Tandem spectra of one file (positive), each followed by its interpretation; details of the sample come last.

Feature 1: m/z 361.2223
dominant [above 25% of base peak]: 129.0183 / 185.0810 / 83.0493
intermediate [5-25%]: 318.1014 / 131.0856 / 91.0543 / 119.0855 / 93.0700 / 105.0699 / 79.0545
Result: Tentatively Tributyl citrate, CCCCOC(=O)CC(O)(CC(=O)OCCCC)C(=O)OCCCC or a related isomer (C18H32O7, [M+H]+). Eluted at 628 s.

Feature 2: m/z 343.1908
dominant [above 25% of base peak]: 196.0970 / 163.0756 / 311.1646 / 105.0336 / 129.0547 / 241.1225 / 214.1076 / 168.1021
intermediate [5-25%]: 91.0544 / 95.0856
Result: Mass differences fit CH4O to 311.1646. Main product ions: 311.1646 C20H23O3+, 241.1225 C16H17O2+, 163.0756 C10H11O2+, 129.0547 C6H9O3+, 105.0336 C7H5O+, 91.0544 C7H7+. Likely formula C21H26O4 ([M+H]+, ion C21H27O4+). Eluted at 625 s.

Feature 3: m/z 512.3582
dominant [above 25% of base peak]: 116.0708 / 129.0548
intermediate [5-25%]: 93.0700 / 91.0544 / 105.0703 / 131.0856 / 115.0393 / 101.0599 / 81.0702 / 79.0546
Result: Tentative composition C28H50NO7+. Eluted at 620 s.

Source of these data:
Source given for the study: Ocean Environmental Samples
MS platform: Q Exactive
Method: Q Exactive
Data set: 220420 EcoHABMBARI0421 EnvMetabOrbi
